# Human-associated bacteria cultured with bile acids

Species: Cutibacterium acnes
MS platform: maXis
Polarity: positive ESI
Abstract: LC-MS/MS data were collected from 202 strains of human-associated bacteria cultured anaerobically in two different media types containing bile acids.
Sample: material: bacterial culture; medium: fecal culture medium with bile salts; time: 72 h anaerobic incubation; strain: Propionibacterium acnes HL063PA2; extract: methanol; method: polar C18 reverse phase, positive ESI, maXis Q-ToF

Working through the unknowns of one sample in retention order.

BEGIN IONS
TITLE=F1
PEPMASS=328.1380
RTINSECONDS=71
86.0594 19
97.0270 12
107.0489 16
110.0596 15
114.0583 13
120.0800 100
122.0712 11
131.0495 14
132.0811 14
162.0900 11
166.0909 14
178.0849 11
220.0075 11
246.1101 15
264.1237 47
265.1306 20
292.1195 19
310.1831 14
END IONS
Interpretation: Ion C15H22NO7+, likely [M+H]+ of C15H21NO7; structure open. This scan alone may not settle the call. Estimated probability 0.72.
Peak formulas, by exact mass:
292.1195: C15H18NO5+ (loss of 2 H2O)
265.1306: C14H19NO4+•
264.1237: C14H18NO4+ (loss of CH2O2 + H2O)
132.0811: C9H10N+
131.0495: C9H7O+
120.0800: C8H10N+
110.0596: C6H8NO+
107.0489: C7H7O+
86.0594: C4H8NO+

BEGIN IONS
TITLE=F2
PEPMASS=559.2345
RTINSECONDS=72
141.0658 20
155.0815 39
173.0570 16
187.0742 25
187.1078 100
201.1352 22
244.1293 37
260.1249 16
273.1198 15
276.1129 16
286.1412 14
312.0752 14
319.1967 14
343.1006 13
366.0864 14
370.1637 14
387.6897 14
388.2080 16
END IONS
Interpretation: Fragments with one fitting formula: 141.0658 C6H9N2O2+.

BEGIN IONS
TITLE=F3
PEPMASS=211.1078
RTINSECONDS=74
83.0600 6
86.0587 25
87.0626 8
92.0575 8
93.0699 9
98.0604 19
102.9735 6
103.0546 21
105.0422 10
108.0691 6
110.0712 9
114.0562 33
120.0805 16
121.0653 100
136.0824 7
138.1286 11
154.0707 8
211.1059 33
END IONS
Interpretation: Ion C10H15N2O3+, likely [M+H]+ of C10H14N2O3; structure open. Estimated probability 0.79.
Peak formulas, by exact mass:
211.1059: precursor
121.0653: C8H9O+ (loss of C2H6N2O2)
120.0805: C8H10N+ (loss of C2H5NO3)
103.0546: C8H7+
98.0604: C5H8NO+
93.0699: C7H9+
83.0600: C4H7N2+

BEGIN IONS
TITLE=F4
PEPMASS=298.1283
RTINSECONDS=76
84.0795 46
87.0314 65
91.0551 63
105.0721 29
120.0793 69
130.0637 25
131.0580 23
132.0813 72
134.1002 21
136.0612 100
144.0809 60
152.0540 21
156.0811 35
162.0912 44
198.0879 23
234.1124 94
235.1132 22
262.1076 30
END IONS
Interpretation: Ion C14H20NO6+, likely [M+H]+ of C14H19NO6; structure open. Estimated probability 0.86.
Possible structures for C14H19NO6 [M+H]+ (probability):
O=C(O)C(Cc1ccccc1)NCC1(O)OCC(O)C1O: 0.38
O=CC(O)C(O)C(O)CNC(Cc1ccccc1)C(=O)O (in silico): 0.03
something else: 0.59
Peak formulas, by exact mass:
262.1076: C14H16NO4+ (loss of 2 H2O)
234.1124: C13H16NO3+ (loss of CH2O2 + H2O)
198.0879: C10H14O4+•
162.0912: C10H12NO+
156.0811: C11H10N+
144.0809: C10H10N+
136.0612: C4H10NO4+
132.0813: C9H10N+
91.0551: C7H7+

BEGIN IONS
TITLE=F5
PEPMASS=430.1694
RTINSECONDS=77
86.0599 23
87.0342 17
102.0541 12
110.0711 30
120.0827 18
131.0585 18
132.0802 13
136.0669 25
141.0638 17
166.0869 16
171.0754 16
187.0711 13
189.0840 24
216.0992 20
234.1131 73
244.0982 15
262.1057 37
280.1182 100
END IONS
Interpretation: Ion C19H28NO10+, likely [M+H]+ of C19H27NO10; structure open. This scan alone may not settle the call. Estimated probability 0.91.
Peak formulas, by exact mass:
280.1182: C14H18NO5+
234.1131: C13H16NO3+
166.0869: C9H12NO2+
132.0802: C9H10N+
102.0541: C4H8NO2+
86.0599: C4H8NO+

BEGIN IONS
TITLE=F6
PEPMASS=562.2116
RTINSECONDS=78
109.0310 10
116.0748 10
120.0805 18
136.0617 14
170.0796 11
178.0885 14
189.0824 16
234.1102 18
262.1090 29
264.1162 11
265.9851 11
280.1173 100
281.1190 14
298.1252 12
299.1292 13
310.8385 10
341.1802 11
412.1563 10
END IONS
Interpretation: Tentative composition C24H36NO14+. This scan alone may not settle the call. Estimated probability 0.72.
Peak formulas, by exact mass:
341.1802: C14H29O9+
299.1292: C18H19O4+
280.1173: C14H18NO5+
120.0805: C8H10N+

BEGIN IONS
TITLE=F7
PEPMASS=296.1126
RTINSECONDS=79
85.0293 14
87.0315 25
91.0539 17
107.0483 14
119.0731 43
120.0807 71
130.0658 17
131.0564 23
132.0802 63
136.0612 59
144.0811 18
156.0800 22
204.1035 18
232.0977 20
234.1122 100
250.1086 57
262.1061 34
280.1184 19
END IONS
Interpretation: [M+H]+ of C14H17NO6; a weak lead is 2-[[(1R)-1-carboxy-2-phenylethyl]amino]pentanedioic acid, O=C(O)CCC(NC(Cc1ccccc1)C(=O)O)C(=O)O or something close to it. Class: Carboxylic acids and derivatives. Estimated probability 0.50.
Possible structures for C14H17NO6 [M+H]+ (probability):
2-[[(1R)-1-carboxy-2-phenylethyl]amino]pentanedioic acid, O=C(O)CCC(NC(Cc1ccccc1)C(=O)O)C(=O)O: 0.20
something else: 0.80
Peak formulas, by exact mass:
250.1086: C13H16NO4+ (loss of CH2O2)
234.1122: C13H16NO3+ (loss of CH2O3)
232.0977: C13H14NO3+ (loss of CH2O2 + H2O)
156.0800: C11H10N+
144.0811: C10H10N+
136.0612: C4H10NO4+
132.0802: C9H10N+
130.0658: C9H8N+
120.0807: C8H10N+
119.0731: C8H9N+•
107.0483: C7H7O+
91.0539: C7H7+
85.0293: C4H5O2+

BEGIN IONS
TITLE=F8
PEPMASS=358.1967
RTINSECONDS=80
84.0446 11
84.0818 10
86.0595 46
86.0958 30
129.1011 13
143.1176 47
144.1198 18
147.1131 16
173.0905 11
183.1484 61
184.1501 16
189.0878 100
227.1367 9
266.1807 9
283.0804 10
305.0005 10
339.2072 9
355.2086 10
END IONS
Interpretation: Tentative composition C16H28N3O6+. This scan alone may not settle the call. Estimated probability 0.84.
Peak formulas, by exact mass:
189.0878: C7H13N2O4+
183.1484: C10H19N2O+
147.1131: C6H15N2O2+
143.1176: C7H15N2O+
86.0958: C5H12N+
86.0595: C4H8NO+
84.0446: C4H6NO+

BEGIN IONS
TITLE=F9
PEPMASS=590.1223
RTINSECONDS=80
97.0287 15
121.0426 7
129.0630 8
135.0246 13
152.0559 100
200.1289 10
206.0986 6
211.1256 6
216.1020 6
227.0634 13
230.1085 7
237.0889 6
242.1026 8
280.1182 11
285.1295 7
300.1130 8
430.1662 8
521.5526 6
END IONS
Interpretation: Tentative composition C19H25N7O13P+. Estimated probability 0.66.
Possible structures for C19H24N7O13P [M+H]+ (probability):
Nc1nc2c(ncn2C2OC(CO)C(OP(=O)(O)OCC3OC(n4ccc(=O)[nH]c4=O)C(O)C3O)C2O)c(=O)[nH]1: 0.16
N=c1nc(O)c2ncn(C3OC(COP(=O)(O)OC4C(O)C(CO)OC4n4ccc(O)nc4=O)C(O)C3O)c2[nH]1: 0.14
Nc1nc2c(ncn2C2OC(COP(=O)(O)OC3C(CO)OC(n4ccc(=O)[nH]c4=O)C3O)C(O)C2O)c(=O)[nH]1: 0.05
Nc1nc2c(ncn2C2OC(COP(=O)(O)OCC3OC(n4ccc(=O)[nH]c4=O)C(O)C3O)C(O)C2O)c(=O)[nH]1: 0.04
something else: 0.61
Peak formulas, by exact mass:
200.1289: C10H18NO3+
97.0287: C5H5O2+

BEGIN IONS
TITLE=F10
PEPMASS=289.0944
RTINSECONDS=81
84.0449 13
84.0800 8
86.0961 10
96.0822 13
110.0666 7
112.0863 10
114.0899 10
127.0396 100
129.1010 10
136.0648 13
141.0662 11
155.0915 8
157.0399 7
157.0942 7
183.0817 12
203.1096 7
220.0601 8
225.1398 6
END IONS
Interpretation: Fragments with one fitting formula: 127.0396 C6H7O3+, 112.0863 C5H10N3+, 86.0961 C5H12N+, 84.0800 C5H10N+, 84.0449 C4H6NO+.

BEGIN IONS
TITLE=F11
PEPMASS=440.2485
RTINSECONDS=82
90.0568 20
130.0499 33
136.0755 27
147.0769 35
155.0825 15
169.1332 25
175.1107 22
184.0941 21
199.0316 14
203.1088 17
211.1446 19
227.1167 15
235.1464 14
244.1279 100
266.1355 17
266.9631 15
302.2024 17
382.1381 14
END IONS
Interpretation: Ion C20H34N5O6+, likely [M+H]+ of C20H33N5O6; structure open. This scan alone may not settle the call. Estimated probability 0.73.
Possible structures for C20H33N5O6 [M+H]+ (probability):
CC(C)C(NC(=O)C1CCCN1)C(=O)N1CCCC1C(=O)NC(CCC(N)=O)C(=O)O (in silico): 0.17
something else: 0.83
Peak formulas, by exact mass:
266.1355: C9H20N3O6+
244.1279: C10H18N3O4+
211.1446: C11H19N2O2+
169.1332: C9H17N2O+
155.0825: C7H11N2O2+
147.0769: C5H11N2O3+
136.0755: C8H10NO+
130.0499: C5H8NO3+

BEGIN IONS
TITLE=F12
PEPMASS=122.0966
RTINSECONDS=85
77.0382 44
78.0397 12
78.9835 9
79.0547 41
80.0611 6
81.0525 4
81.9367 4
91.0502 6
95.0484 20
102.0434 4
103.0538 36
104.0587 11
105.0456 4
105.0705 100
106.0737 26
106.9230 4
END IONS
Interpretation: Precursor loses NH3 to 105.0705, C2H7N to 77.0382. Candidate ion formulas, none certain: C8H12N+, score 0.91. The first would be C8H11N as [M+H]+. Under C8H12N+: peaks explained: 105.0705 C8H9+, 79.0547 C6H7+, 77.0382 C6H5+. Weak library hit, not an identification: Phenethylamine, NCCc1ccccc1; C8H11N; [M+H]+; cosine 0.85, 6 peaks.

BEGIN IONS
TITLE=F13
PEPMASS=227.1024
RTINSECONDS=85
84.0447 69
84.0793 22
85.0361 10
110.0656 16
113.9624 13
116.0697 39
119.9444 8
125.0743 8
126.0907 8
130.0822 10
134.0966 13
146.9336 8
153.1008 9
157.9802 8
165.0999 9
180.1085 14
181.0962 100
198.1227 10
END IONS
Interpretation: Ion C10H15N2O4+, likely [M+H]+ of C10H14N2O4; structure open. Class: Carboxylic acids and derivatives. Estimated probability 0.76.
Peak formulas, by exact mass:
181.0962: C9H13N2O2+ (loss of CH2O2)
134.0966: C9H12N+ (loss of CH3NO4)
126.0907: C7H12NO+
116.0697: C5H10NO2+
84.0447: C4H6NO+

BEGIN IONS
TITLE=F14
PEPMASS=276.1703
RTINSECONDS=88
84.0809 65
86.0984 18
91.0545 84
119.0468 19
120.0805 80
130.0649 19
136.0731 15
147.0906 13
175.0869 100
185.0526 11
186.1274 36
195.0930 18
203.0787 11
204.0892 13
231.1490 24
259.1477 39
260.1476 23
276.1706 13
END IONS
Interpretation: Ion C15H22N3O2+, likely [M+H]+ of C15H21N3O2; structure open. Estimated probability 0.74.
Peak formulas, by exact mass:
276.1706: precursor
231.1490: C14H19N2O+ (loss of CH3NO)
204.0892: C11H12N2O2+•
186.1274: C13H16N+ (loss of C2H6N2O2)
175.0869: C10H11N2O+
130.0649: C9H8N+
120.0805: C8H10N+
91.0545: C7H7+
84.0809: C5H10N+

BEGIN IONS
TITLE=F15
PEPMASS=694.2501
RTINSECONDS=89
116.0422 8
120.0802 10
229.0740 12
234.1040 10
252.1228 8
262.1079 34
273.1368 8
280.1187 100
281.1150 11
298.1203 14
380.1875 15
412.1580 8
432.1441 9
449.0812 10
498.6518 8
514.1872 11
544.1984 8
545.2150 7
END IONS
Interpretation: Precursor loses C6H12O6 to 514.1872. Fragments with one fitting formula: 120.0802 C8H10N+.

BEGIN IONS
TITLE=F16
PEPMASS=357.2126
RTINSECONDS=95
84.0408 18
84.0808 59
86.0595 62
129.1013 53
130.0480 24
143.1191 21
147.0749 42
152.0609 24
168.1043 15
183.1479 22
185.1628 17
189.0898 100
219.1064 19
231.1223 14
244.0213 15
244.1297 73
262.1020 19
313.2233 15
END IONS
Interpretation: [M+H]+ of C16H28N4O5; a weak lead is Ile-Pro-Gln, CCC(C)C(N)C(=O)N1CCCC1C(=O)NC(CCC(N)=O)C(=O)O or something close to it. This scan alone may not settle the call. Estimated probability 0.51.
Possible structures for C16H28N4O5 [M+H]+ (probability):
Ile-Pro-Gln, CCC(C)C(N)C(=O)N1CCCC1C(=O)NC(CCC(N)=O)C(=O)O: 0.31
Leu-Pro-Gln, CC(C)CC(N)C(=O)N1CCCC1C(=O)NC(CCC(N)=O)C(=O)O: 0.16
something else: 0.53
Peak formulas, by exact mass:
313.2233: C15H29N4O3+ (loss of CO2)
244.1297: C10H18N3O4+
231.1223: C11H19O5+
189.0898: C10H11N3O+•
129.1013: C6H13N2O+
86.0595: C4H8NO+
84.0808: C5H10N+

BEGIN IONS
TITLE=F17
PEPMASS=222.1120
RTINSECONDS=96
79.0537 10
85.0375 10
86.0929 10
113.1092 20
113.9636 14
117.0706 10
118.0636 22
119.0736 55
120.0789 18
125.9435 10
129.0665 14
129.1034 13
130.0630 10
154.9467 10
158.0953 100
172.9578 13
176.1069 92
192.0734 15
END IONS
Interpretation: Ion C12H16NO3+, likely [M+H]+ of C12H15NO3; structure open.

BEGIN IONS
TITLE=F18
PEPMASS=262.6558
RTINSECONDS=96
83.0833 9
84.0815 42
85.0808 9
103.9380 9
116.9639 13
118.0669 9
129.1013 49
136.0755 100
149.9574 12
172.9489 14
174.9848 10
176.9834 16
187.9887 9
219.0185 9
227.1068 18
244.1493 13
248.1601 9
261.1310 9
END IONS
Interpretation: Not annotated.

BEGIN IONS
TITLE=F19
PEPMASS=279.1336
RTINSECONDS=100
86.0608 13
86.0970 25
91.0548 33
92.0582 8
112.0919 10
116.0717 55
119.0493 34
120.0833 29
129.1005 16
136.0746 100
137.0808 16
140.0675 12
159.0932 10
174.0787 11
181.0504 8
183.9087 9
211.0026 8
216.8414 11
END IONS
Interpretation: Ion C14H19N2O4+, likely [M+H]+ of C14H18N2O4; structure open.

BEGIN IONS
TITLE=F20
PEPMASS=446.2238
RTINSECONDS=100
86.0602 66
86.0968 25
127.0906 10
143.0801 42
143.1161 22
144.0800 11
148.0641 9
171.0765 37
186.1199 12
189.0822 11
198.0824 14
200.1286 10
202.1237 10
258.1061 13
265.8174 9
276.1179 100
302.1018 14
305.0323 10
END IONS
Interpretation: Ion C18H32N5O8+, likely [M+H]+ of C18H31N5O8; structure open. This scan alone may not settle the call. Estimated probability 0.90.
Possible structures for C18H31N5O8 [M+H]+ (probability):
CC(C)CC(NC(=O)CN)C(=O)N1CC(O)CC1C(=O)NCC(=O)NC(CO)C(=O)O (in silico): 0.07
CCC(C)C(NC(=O)CN)C(=O)N1CC(O)CC1C(=O)NCC(=O)NC(CO)C(=O)O (in silico): 0.03
something else: 0.90
Peak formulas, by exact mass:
302.1018: C16H16NO5+
276.1179: C10H18N3O6+
202.1237: C13H16NO+
200.1286: C10H18NO3+
171.0765: C7H11N2O3+
144.0800: C10H10N+
86.0968: C5H12N+
86.0602: C4H8NO+

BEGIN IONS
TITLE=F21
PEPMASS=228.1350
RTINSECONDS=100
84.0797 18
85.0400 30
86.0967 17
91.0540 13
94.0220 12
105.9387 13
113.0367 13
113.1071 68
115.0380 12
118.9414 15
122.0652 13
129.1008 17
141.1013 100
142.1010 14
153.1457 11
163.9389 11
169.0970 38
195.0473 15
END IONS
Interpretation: Ion C10H18N3O3+, likely [M+H]+ of C10H17N3O3; structure open. Class: Carboxylic acids and derivatives. This scan alone may not settle the call. Estimated probability 0.90.
Possible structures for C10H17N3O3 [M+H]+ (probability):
CC(C)CC1NC(=O)C(CC(N)=O)NC1=O: 0.12
Cordycedipeptide A, CCC(C)C1NC(=O)C(CC(N)=O)NC1=O: 0.12
something else: 0.76
Peak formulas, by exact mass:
169.0970: C8H13N2O2+ (loss of C2H5NO)
141.1013: C7H13N2O+ (loss of C3H5NO2)
115.0380: C5H7O3+
113.1071: C6H13N2+
91.0540: C7H7+
86.0967: C5H12N+
85.0400: C3H5N2O+

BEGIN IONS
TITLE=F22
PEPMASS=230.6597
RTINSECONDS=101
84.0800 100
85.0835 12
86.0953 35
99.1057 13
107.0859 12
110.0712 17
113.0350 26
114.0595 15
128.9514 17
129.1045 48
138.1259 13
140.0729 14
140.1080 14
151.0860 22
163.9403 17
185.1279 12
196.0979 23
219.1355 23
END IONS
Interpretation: No confident match or formula.

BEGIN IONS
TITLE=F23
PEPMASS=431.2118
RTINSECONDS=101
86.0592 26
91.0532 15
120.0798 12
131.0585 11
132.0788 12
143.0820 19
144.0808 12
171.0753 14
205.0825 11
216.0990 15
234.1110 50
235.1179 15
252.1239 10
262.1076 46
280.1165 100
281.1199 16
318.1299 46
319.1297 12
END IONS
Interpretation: Fragments with one fitting formula: 144.0808 C10H10N+, 120.0798 C8H10N+, 86.0592 C4H8NO+.

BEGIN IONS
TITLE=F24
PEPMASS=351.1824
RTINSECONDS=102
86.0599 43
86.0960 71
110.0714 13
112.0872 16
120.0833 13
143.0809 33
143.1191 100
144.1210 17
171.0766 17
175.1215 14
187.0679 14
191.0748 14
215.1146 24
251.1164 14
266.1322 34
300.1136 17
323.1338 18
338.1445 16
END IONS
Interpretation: Tentative composition C19H28ClN2O2+. This scan alone may not settle the call.

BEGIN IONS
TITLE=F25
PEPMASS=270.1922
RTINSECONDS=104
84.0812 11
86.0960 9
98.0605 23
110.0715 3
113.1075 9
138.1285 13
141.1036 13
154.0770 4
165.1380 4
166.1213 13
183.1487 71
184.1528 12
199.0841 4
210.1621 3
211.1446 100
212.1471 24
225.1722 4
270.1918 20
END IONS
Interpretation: [M+H]+ of C12H23N5O2; a weak lead is cyclo(L-Leu-Arg), CC(C)CC1NC(=O)C(CCCNC(=N)N)NC1=O or something close to it. Class: Carboxylic acids and derivatives. Estimated probability 0.51.
Possible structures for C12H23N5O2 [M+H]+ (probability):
cyclo(L-Leu-Arg), CC(C)CC1NC(=O)C(CCCNC(=N)N)NC1=O: 0.44
CCC(C)C1NC(=O)C(CCCNC(=N)N)NC1=O (in silico): 0.07
something else: 0.49
Peak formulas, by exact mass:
270.1918: precursor
225.1722: C11H21N4O+ (loss of CH3NO)
211.1446: C11H19N2O2+ (loss of CH5N3)
183.1487: C10H19N2O+ (loss of C2H5N3O)
166.1213: C8H14N4+•
165.1380: C10H17N2+
138.1285: C9H16N+
113.1075: C6H13N2+
98.0605: C5H8NO+
86.0960: C5H12N+
84.0812: C5H10N+
